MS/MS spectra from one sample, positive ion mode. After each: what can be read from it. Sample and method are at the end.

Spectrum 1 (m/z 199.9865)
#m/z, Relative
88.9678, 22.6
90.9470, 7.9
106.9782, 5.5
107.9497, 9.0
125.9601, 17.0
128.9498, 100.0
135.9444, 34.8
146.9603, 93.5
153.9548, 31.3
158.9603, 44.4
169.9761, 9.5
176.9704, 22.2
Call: Reads as inorganic or metal-containing ion. It comes off at 61 s.

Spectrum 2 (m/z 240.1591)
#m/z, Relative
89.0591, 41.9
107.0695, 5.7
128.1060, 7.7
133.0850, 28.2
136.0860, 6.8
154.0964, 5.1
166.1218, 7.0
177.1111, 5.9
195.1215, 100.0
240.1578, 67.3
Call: Low-mass fragments fit 166.1218 C10H16NO+, 133.0850 C6H13O3+, 128.1060 C7H14NO+, 107.0695 C4H11O3+, 89.0591 C4H9O2+. It comes off at 62 s.

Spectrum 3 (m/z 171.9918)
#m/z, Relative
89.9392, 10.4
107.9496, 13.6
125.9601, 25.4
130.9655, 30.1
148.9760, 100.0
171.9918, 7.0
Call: Reads as inorganic or metal-containing ion. It comes off at 62 s.

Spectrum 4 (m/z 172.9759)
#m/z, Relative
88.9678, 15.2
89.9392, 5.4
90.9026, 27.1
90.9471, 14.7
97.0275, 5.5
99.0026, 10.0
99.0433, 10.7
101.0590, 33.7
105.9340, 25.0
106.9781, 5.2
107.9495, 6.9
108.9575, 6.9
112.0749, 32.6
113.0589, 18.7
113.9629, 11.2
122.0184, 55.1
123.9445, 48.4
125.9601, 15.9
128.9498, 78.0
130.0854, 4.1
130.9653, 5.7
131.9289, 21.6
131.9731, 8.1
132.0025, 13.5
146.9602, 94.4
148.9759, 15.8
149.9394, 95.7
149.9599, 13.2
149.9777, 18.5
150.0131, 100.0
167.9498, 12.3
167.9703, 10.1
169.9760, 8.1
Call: Reads as inorganic or metal-containing ion. It comes off at 63 s.

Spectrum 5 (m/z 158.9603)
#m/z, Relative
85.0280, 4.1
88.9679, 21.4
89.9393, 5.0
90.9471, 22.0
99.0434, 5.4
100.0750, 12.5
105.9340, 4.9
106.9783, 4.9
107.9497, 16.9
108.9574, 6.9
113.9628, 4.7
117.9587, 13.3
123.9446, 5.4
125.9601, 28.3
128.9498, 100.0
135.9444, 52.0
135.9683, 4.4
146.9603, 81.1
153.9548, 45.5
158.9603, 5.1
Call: Reads as inorganic or metal-containing ion. It comes off at 63 s.

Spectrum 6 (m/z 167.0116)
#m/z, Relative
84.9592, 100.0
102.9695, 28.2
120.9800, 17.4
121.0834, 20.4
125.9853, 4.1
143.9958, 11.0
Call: Reads as inorganic or metal-containing ion. It comes off at 65 s.

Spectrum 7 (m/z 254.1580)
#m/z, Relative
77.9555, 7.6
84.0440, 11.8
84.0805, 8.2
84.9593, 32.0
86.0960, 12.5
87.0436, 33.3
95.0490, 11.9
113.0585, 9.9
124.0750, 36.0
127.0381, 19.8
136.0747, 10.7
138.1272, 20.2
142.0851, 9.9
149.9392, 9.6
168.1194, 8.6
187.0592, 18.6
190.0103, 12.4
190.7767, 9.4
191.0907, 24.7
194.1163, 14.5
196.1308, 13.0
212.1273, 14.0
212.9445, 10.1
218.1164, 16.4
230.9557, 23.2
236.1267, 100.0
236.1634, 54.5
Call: The ion is C10H24NO6+. A better scan would help confirm this. It comes off at 65 s.

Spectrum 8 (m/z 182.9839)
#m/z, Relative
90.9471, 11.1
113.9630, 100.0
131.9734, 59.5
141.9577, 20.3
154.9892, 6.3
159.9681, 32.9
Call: Reads as inorganic or metal-containing ion. It comes off at 66 s.

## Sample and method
Source given for the study: environmental samples
Instrument: Q Exactive
Study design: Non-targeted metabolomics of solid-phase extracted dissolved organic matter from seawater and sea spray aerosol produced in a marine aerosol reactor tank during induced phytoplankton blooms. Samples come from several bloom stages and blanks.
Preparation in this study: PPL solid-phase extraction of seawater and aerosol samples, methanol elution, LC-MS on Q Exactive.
This injection: extract: PPL solid-phase extraction, methanol elution; time: bloom 1
Study: IIN - MART2018 Sea Spray Aerosol
